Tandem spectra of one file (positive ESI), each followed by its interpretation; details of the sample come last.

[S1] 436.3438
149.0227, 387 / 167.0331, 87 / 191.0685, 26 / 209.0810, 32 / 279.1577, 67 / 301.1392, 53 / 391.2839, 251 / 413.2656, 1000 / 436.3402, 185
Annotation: The ion is C26H46NO4+. This scan alone may not settle the call. Some main peaks are unassigned, so the spectrum may be mixed. RT 300 s.

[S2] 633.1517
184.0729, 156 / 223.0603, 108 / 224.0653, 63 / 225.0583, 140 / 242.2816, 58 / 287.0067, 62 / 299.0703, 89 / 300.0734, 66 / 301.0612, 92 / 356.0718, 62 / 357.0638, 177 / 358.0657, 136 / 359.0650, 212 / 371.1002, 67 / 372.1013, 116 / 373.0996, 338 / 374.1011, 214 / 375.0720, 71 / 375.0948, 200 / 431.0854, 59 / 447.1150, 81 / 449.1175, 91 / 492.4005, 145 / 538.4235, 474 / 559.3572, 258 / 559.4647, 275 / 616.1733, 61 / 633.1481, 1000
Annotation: Reads as siloxane background ion. This scan alone may not settle the call. RT 239 s.

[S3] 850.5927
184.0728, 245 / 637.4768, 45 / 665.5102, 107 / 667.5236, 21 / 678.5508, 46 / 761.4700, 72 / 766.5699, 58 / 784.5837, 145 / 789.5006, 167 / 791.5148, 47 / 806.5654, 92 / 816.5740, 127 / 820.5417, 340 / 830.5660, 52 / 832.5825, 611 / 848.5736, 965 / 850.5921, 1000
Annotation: Best ion formula, uncertain: C48H85NO9P+. This scan alone may not settle the call. RT 314 s.
Assigned peaks: 184.0728: C5H15NO4P+; 766.5699: C44H81NO7P+; 784.5837: C44H83NO8P+; 791.5148: C45H76O9P+; 806.5654: C46H81NO8P+; 820.5417: C46H79NO9P+; 832.5825: C48H83NO8P+; 850.5921: precursor

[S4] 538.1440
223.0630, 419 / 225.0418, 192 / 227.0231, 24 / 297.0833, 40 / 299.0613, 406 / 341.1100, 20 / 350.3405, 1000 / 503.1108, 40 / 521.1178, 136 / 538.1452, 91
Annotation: Reads as siloxane background ion. RT 266 s.

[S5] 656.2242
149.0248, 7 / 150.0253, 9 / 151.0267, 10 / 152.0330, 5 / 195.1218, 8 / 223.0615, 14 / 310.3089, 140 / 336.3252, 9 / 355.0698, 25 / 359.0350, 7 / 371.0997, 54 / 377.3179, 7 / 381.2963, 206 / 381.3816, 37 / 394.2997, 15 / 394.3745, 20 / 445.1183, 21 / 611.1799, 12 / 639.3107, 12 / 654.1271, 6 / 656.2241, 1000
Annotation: Reads as siloxane background ion. This scan alone may not settle the call. RT 236 s.

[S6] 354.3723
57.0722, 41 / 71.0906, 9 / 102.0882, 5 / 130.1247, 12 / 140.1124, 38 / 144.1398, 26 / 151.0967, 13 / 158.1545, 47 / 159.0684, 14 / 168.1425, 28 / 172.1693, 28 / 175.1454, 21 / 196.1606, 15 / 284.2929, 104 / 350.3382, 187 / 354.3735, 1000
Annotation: Best ion formula, uncertain: C23H48NO+. RT 302 s.

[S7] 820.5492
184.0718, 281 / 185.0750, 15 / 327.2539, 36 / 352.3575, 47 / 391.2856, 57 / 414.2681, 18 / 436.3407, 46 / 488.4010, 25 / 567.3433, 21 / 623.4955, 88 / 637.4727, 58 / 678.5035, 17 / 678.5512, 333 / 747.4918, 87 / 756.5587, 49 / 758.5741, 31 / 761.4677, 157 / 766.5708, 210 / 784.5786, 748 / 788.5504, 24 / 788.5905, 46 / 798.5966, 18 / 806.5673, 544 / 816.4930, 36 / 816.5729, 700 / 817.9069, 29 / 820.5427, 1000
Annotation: Best ion formula, uncertain: C46H79NO9P+. Some main peaks are unassigned, so the spectrum may be mixed. RT 314 s.

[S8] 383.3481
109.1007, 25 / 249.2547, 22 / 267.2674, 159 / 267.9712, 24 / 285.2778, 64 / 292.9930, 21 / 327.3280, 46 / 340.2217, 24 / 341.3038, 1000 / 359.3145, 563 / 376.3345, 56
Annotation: Best ion formula, uncertain: C24H47O3+. RT 222 s.
Assigned peaks: 267.2674: C18H35O+; 285.2778: C18H37O2+; 341.3038: C21H41O3+

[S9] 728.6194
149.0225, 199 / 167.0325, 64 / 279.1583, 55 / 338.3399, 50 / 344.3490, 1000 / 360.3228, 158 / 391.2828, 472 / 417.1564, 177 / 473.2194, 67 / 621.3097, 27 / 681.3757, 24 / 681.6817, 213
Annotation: Candidate ion formulas, none certain: C46H82NO5+ (69% of fragment height). RT 274 s.

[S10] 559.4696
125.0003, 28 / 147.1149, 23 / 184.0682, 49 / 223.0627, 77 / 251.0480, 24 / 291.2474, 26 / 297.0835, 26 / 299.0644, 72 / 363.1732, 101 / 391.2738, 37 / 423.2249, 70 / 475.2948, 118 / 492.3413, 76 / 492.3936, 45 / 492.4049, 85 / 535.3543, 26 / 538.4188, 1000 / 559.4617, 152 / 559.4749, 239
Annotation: Best ion formula, uncertain: C36H63O4+. This scan alone may not settle the call. Some main peaks are unassigned, so the spectrum may be mixed. RT 238 s.

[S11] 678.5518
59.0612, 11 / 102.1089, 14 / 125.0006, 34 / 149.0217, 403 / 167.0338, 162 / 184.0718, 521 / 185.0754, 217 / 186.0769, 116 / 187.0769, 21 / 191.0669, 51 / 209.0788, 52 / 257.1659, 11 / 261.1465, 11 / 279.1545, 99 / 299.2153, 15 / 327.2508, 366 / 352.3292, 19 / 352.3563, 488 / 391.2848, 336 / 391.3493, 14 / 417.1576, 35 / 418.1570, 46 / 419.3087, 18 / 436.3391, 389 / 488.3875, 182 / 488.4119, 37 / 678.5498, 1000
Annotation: Candidate ion formulas, none certain: C36H77N3O6P+ (93% of fragment height). RT 313 s.

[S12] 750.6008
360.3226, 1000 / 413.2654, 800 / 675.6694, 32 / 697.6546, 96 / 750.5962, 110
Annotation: Candidate ion formulas, none certain: C41H85NO8P+ (81% of fragment height); C48H80NO5+ (77% of fragment height). RT 272 s.

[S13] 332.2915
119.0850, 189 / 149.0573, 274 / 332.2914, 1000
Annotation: Best ion formula, uncertain: C20H39NNaO+. This scan alone may not settle the call. RT 219 s.

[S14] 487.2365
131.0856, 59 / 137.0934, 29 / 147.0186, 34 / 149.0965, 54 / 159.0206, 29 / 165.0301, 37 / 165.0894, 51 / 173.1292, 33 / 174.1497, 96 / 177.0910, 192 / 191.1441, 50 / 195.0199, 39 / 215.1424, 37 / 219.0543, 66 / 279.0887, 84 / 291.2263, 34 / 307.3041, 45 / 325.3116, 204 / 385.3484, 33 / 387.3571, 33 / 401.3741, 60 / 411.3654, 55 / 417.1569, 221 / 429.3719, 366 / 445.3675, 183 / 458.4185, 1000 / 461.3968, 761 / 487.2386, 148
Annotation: Fragments with one fitting formula: 149.0965 C10H13O+, 131.0856 C10H11+. RT 308 s.

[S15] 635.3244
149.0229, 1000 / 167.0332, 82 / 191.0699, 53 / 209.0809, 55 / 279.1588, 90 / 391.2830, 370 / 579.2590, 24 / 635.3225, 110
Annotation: Candidate ion formulas, none certain: C28H52NaO14+ (96% of fragment height). RT 229 s.

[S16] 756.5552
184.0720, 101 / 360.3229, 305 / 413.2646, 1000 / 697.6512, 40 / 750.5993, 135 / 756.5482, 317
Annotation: Best ion formula, uncertain: C42H79NO8P+. RT 272 s.
Assigned peaks: 184.0720: C5H15NO4P+; 413.2646: C19H42O7P+; 756.5482: precursor
Ranked candidates for C42H78NO8P [M+H]+: CCCCCC=CCC=CCC=CCCCCCCCCC(=O)NCCOP(=O)(O)OCC(O)COC(=O)CCCCCCCCCCCCCC 8%; other 92%

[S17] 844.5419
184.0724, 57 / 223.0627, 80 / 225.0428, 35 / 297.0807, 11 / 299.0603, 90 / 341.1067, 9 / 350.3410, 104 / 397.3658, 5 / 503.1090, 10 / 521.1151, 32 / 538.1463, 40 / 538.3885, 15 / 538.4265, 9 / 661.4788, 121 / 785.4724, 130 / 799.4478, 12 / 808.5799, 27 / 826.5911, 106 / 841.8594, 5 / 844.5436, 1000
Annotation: A weak lead: PC 38:6;O, C46H80NO9P, [M+Na]+. Another ion of the same compound would help confirm this. RT 267 s.
Assigned peaks: 350.3410: C23H44NO+; 397.3658: C25H49O3+; 785.4724: C43H71NaO9P+; 844.5436: precursor

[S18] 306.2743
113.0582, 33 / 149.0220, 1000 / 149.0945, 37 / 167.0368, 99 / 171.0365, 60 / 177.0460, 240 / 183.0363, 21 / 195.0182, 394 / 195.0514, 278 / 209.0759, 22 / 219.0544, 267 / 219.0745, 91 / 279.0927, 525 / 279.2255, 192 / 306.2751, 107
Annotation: Best ion formula, uncertain: C18H37NNaO+. Another ion of the same compound would help confirm this. Some main peaks are unassigned, so the spectrum may be mixed. RT 209 s.

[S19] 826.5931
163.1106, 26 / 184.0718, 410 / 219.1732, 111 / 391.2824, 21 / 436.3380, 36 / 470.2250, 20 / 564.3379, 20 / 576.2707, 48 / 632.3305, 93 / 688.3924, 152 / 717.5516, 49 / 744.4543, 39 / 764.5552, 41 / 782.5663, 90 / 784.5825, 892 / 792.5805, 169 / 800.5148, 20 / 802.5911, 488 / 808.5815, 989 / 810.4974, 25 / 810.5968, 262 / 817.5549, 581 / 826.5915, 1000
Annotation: Precursor loses H2O to 808.5815, C2H2O to 784.5825. RT 309 s.

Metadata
Run type: pooled QC
Dataset: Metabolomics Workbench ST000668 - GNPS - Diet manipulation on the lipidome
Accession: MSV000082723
